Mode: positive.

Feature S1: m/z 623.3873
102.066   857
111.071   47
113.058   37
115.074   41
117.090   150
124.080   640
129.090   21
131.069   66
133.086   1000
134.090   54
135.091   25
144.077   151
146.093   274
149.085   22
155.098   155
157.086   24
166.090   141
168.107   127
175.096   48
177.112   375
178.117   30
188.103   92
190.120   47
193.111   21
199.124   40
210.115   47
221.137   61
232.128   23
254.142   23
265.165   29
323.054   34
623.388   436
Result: Tentative composition C34H56KN4O4+. This ion alone may not settle the call. Retention 8.0 min.
Peak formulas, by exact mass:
- 102.066 C3H8N3O+
- 115.074 C6H11O2+
- 117.090 C6H13O2+
- 131.069 C6H11O3+
- 144.077 C5H10N3O2+
- 623.388 precursor

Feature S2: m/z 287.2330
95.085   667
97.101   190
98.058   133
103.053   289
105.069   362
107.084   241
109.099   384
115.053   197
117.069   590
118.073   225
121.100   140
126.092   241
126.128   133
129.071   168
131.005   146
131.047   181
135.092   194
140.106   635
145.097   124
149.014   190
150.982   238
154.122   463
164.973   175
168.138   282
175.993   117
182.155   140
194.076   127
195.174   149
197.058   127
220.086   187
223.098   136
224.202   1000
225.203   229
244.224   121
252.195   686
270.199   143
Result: Losses from the precursor: H2O + NH3 to 252.195. Fragments with one fitting formula: 126.128 C8H16N+, 97.101 C7H13+. Ranked ion formulas (unconfirmed): C15H31N2O3+ 0.20. Retention 8.1 min.

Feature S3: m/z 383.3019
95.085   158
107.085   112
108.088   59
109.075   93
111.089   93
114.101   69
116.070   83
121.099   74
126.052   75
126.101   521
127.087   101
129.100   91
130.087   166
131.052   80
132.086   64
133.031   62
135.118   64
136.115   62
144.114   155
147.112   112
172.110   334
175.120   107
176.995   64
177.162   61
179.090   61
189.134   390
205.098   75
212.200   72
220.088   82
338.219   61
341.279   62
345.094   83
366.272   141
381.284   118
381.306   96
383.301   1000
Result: Tentative composition C20H39N4O3+. Retention 8.1 min.
Peak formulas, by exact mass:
- 95.085 C7H11+
- 107.085 C8H11+
- 109.075 C6H9N2+
- 114.101 C5H12N3+
- 116.070 C5H10NO2+
- 121.099 C9H13+
- 126.101 C6H12N3+
- 127.087 C6H11N2O+
- 129.100 C6H13N2O+
- 130.087 C6H12NO2+
- 147.112 C6H15N2O2+
- 172.110 C12H14N+
- 177.162 C13H21+
- 179.090 C8H11N4O+
- 189.134 C7H17N4O2+
- 212.200 C13H26NO+
- 341.279 C19H37N2O3+
- 366.272 C20H36N3O3+
- 383.301 precursor

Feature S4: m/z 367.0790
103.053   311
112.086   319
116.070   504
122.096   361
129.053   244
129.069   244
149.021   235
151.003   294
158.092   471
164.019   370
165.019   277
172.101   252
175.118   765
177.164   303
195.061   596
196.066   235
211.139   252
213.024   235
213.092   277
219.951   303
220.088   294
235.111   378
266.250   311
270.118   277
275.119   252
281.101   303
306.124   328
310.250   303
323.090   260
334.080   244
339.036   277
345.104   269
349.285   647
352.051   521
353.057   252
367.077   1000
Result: Ion formula C18H16NaO7+; adduct and structure open. This ion alone may not settle the call. Much of the strong signal is not assigned to this ion. Retention 8.1 min.

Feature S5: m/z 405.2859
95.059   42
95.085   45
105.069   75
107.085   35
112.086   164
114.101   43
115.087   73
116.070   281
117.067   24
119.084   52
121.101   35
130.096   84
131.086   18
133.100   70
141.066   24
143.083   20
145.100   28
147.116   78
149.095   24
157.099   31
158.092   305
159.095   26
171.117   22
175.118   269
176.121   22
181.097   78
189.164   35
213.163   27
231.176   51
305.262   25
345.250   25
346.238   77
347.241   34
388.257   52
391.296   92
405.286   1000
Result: Ion C22H37N4O3+, likely [M+H]+ of C22H36N4O3; structure open. Likely class: Carboxylic acids and derivatives. Retention 8.1 min.
Peak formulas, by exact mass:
- 95.059 C5H7N2+
- 95.085 C7H11+
- 105.069 C8H9+
- 107.085 C8H11+
- 112.086 C5H10N3+
- 114.101 C5H12N3+
- 115.087 C5H11N2O+
- 116.070 C5H10NO2+
- 117.067 C9H9+
- 119.084 C9H11+
- 121.101 C9H13+
- 130.096 C5H12N3O+
- 131.086 C10H11+
- 133.100 C10H13+
- 141.066 C6H9N2O2+
- 143.083 C11H11+
- 145.100 C11H13+
- 147.116 C11H15+
- 149.095 C10H13O+
- 157.099 C12H13+
- 158.092 C6H12N3O2+
- 171.117 C13H15+
- 175.118 C6H15N4O2+
- 181.097 C9H13N2O2+
- 189.164 C14H21+
- 213.163 C16H21+
- 231.176 C16H23O+
- 345.250 C21H33N2O2+
- 346.238 C21H32NO3+
- 388.257 C22H34N3O3+
- 405.286 precursor

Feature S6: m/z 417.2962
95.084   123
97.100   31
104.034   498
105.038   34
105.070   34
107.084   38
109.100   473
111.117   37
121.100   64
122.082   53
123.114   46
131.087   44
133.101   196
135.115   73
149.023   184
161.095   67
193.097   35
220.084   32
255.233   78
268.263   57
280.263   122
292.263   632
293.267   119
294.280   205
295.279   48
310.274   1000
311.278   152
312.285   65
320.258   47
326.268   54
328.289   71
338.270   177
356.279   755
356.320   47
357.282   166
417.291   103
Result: Ion C21H41N2O6+, likely [M+H]+ of C21H40N2O6; structure open. Retention 8.2 min.
Peak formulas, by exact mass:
- 95.084 C7H11+
- 104.034 C3H6NO3+
- 109.100 C8H13+
- 121.100 C9H13+
- 122.082 C4H12NO3+
- 131.087 C10H11+
- 133.101 C10H13+
- 135.115 C10H15+
- 149.023 C8H5O3+
- 161.095 C11H13O+
- 255.233 C16H31O2+
- 268.263 C17H34NO+
- 280.263 C18H34NO+
- 292.263 C19H34NO+
- 294.280 C19H36NO+
- 310.274 C19H36NO2+
- 312.285 C19H38NO2+
- 320.258 C20H34NO2+
- 326.268 C19H36NO3+
- 338.270 C20H36NO3+
- 356.279 C20H38NO4+
- 417.291 precursor

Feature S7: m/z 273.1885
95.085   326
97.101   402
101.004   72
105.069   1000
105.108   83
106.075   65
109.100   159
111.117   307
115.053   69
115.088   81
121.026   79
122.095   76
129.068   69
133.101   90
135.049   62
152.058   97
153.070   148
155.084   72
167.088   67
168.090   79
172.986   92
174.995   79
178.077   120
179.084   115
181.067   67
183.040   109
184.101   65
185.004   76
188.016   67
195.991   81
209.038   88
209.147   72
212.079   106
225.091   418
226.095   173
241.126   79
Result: Fragments with one fitting formula: 111.117 C8H15+, 97.101 C7H13+. Retention 8.2 min.

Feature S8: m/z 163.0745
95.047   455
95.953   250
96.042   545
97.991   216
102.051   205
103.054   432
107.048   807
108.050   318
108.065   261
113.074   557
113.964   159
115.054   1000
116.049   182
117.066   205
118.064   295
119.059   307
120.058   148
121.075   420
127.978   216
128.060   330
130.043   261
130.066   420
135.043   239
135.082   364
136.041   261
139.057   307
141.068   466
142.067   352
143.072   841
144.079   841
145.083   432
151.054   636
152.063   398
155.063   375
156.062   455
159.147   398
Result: Tentative composition C10H11O2+. Much of the strong signal is not assigned to this ion. Retention 8.2 min.

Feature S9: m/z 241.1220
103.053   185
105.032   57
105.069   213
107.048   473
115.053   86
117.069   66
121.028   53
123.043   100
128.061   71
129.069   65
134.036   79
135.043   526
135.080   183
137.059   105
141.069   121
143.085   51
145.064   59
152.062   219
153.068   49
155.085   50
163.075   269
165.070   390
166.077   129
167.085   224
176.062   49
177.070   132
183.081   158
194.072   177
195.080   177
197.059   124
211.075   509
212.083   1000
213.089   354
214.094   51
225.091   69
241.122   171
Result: Tentative composition C16H17O2+. May be an in-source fragment. Retention 8.2 min.
Peak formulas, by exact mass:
- 103.053 C8H7+
- 105.032 C7H5O+
- 105.069 C8H9+
- 107.048 C7H7O+
- 115.053 C9H7+
- 117.069 C9H9+
- 121.028 C7H5O2+
- 123.043 C7H7O2+
- 129.069 C10H9+
- 135.043 C8H7O2+
- 135.080 C9H11O+
- 137.059 C8H9O2+
- 141.069 C11H9+
- 143.085 C11H11+
- 145.064 C10H9O+
- 153.068 C12H9+
- 155.085 C12H11+
- 163.075 C10H11O2+
- 165.070 C13H9+
- 167.085 C13H11+
- 177.070 C14H9+
- 183.081 C13H11O+
- 195.080 C14H11O+
- 197.059 C13H9O2+
- 211.075 C14H11O2+
- 225.091 C15H13O2+
- 241.122 precursor

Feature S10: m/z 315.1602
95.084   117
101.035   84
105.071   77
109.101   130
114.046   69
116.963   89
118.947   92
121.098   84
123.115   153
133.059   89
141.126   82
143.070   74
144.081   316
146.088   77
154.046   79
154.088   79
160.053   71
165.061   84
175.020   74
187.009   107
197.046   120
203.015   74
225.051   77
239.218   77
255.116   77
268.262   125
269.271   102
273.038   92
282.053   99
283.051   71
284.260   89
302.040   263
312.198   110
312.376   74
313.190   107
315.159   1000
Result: Tentative composition C19H23O4+. This scan alone may not settle the call. Retention 8.2 min.

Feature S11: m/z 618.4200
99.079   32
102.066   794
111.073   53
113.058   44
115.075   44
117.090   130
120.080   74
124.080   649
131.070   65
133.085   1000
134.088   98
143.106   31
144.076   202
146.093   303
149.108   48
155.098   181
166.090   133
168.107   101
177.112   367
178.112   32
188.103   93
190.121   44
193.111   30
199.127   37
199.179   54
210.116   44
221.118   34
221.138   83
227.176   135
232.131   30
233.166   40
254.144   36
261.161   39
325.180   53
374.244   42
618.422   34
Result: Ion C33H56N5O6+, likely [M+H]+ of C33H55N5O6; structure open. This scan alone may not settle the call. Retention 8.2 min.
Peak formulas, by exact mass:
- 102.066 C3H8N3O+
- 113.058 C6H9O2+
- 115.075 C6H11O2+
- 117.090 C6H13O2+
- 120.080 C8H10N+
- 131.070 C6H11O3+
- 144.076 C5H10N3O2+
- 149.108 C9H13N2+
- 190.121 C12H16NO+
- 199.179 C11H23N2O+
- 210.116 C5H16N5O4+
- 233.166 C14H21N2O+
- 325.180 C21H25O3+
- 374.244 C21H32N3O3+
- 618.422 precursor

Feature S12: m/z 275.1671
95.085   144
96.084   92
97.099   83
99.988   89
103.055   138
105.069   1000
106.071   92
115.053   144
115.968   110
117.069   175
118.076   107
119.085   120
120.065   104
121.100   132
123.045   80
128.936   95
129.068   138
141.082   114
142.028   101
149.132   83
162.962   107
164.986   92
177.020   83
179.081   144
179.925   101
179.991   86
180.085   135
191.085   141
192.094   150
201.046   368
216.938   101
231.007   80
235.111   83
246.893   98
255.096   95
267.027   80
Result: Fragments with one fitting formula: 120.065 C4H10NO3+, 97.099 C7H13+. Retention 8.2 min.

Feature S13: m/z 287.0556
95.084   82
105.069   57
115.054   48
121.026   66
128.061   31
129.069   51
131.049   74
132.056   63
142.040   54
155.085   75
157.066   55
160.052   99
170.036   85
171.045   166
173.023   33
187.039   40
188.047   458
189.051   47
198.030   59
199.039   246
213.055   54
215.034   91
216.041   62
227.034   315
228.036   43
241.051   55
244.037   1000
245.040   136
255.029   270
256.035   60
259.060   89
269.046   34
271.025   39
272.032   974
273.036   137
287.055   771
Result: Losses from the precursor: CH4O to 255.029, C2H4O2 to 227.034. Ranked ion formulas (unconfirmed): C15H11O6+ 0.73. Top candidate: [M+H]+ of C15H10O6. Assuming C15H11O6+: fragments: 259.060 C14H11O5+, 227.034 C13H7O4+, 215.034 C12H7O4+, 213.055 C13H9O3+, 199.039 C12H7O3+, 187.039 C11H7O3+, 171.045 C11H7O2+, 157.066 C11H9O+, 155.085 C12H11+, 131.049 C9H7O+, 121.026 C7H5O2+, 115.054 C9H7+. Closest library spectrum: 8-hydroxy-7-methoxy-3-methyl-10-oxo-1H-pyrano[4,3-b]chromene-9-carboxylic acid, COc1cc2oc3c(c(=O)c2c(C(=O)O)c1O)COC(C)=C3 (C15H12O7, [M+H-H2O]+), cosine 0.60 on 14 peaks; too weak to name it. Retention 8.3 min.

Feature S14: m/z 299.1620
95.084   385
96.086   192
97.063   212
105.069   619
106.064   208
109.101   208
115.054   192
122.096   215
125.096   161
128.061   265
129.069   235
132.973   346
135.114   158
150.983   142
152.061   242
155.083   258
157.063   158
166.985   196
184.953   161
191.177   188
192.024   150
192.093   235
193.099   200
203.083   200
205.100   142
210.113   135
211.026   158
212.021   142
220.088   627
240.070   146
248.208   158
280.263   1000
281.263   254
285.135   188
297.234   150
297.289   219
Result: Tentative composition C19H23O3+. Much of the strong signal is not assigned to this ion. Retention 8.5 min.

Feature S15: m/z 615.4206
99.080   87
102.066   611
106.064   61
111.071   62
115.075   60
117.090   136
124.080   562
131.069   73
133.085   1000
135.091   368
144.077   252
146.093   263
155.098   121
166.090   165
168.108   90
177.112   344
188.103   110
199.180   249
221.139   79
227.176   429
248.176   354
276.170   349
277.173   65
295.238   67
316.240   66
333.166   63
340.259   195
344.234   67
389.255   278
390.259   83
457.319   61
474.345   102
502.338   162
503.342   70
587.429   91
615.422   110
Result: Tentatively GameXPeptide F, CC(C)CC1NC(=O)C(Cc2ccc(N)cc2)NC(=O)C(CC(C)C)NC(=O)C(CC(C)C)NC(=O)C(CC(C)C)NC1=O or a related isomer (C33H54N6O5, [M+H]+). Likely class: Carboxylic acids and derivatives. This scan alone may not settle the call. Retention 8.5 min.
Peak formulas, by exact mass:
- 99.080 C6H11O+
- 102.066 C3H8N3O+
- 106.064 C7H8N+
- 115.075 C6H11O2+
- 117.090 C6H13O2+
- 131.069 C6H11O3+
- 135.091 C8H11N2+
- 144.077 C5H10N3O2+
- 188.103 C7H14N3O3+
- 199.180 C11H23N2O+
- 248.176 C14H22N3O+
- 316.240 C19H30N3O+
- 344.234 C20H30N3O2+
- 389.255 C21H33N4O3+
- 587.429 C32H55N6O4+
- 615.422 precursor
Candidates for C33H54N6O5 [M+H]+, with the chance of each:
- GameXPeptide F, CC(C)CC1NC(=O)C(Cc2ccc(N)cc2)NC(=O)C(CC(C)C)NC(=O)C(CC(C)C)NC(=O)C(CC(C)C)NC1=O 0.67
- other 0.33

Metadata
Sample origin: Photorhabdus or Xenorhabdus
MS platform: impact
Preparation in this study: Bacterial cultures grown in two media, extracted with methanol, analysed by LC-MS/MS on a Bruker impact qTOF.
Method: Bruker impact qTOF LC-MS/MS
Material: bacterial culture extract
Extract: methanol
Title: PhotoXeno Thai screen
